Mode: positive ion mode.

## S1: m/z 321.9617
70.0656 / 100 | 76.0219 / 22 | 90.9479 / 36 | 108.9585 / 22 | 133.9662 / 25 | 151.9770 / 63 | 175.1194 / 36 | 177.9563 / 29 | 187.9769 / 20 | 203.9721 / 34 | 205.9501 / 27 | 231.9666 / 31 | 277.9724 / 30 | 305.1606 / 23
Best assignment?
Likely inorganic or metal-containing ion. Confidence 0.80. tR 2.6 min.

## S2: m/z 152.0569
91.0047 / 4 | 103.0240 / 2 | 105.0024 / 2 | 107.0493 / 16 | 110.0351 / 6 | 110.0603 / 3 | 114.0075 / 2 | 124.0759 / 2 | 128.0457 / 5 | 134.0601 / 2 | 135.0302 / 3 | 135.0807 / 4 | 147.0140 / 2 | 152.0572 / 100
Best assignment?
Composition C5H6N5O+; not identified further. tR 2.6 min.

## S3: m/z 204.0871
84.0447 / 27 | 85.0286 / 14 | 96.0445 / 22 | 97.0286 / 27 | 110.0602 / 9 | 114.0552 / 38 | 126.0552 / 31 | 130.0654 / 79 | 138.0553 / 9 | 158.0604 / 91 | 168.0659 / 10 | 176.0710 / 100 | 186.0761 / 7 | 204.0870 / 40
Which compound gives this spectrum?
Composition C8H14NO5+; not identified further. Some main peaks are unassigned, so the spectrum may be mixed. tR 2.6 min.

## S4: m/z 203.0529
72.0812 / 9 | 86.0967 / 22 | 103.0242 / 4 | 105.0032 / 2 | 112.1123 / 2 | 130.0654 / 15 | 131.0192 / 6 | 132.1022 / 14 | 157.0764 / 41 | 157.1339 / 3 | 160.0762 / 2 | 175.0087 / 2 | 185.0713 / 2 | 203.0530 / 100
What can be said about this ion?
Low-mass fragments fit 157.0764 C10H9N2+, 130.0654 C9H8N+. Formula: undetermined. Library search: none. tR 2.6 min.

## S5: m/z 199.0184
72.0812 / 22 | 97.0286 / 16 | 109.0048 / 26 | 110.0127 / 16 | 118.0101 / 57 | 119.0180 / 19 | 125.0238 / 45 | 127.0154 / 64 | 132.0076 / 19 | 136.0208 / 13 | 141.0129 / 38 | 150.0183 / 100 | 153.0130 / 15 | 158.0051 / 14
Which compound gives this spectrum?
Precursor loses CH2O2 to 153.0130. Low-mass fragments fit 125.0238 C6H5O3+, 97.0286 C5H5O2+. Formula: undetermined. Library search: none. tR 2.7 min.

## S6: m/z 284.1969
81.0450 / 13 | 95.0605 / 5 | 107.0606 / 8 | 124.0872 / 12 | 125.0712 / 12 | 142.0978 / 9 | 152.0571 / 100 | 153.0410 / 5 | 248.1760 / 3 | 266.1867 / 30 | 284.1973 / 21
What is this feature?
Ion formula probably C14H26N3O3+. The call may need more than this one scan. tR 2.7 min.

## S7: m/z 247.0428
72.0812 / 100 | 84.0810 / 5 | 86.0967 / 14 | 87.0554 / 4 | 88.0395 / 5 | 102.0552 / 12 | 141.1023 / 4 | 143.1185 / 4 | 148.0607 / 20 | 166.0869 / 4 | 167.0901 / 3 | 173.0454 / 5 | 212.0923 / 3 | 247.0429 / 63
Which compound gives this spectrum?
Formula: undetermined. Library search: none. tR 2.8 min.

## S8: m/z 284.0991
81.0450 / 9 "C4H5N2+" | 95.0605 / 3 | 107.0605 / 6 "C6H7N2+ (C4H7N3O5 lost)" | 124.0872 / 9 "C6H10N3+ (C4H4N2O5 lost)" | 125.0712 / 9 "C6H9N2O+ (C4H5N3O4 lost)" | 142.0978 / 7 "C6H12N3O+ (C4H2N2O4 lost)" | 152.0570 / 100 "C5H6N5O+ (C5H8O4 lost)" | 153.0410 / 5 "C5H5N4O2+ (C5H9NO3 lost)" | 248.1761 / 2 | 266.1866 / 20
What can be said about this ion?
Likely Guanosine, Nc1nc2c(ncn2C2OC(CO)C(O)C2O)c(=O)[nH]1 or a close isomer (C10H13N5O5, [M+H]+). Confidence 0.76. tR 2.8 min.
Candidates for C10H13N5O5 [M+H]+, with the chance of each: Guanosine, Nc1nc2c(ncn2C2OC(CO)C(O)C2O)c(=O)[nH]1 41%; NC1=NC(=O)N=C2C1N=CN2C1OC(CO)C(O)C1O 6%; Nc1nc2c(ncn2C2(O)COC(CO)C2O)c(=O)[nH]1 4%; none of these 49%

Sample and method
Species named by the depositors: Solanum lycopersicum
Acquired on: Q Exactive
Preparation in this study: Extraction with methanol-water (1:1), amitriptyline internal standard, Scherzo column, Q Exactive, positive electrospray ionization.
Run details: method: Scherzo column, positive ESI, Q Exactive; extract: methanol-water (1:1)
Title: Tomato Endophyte Positive Mode
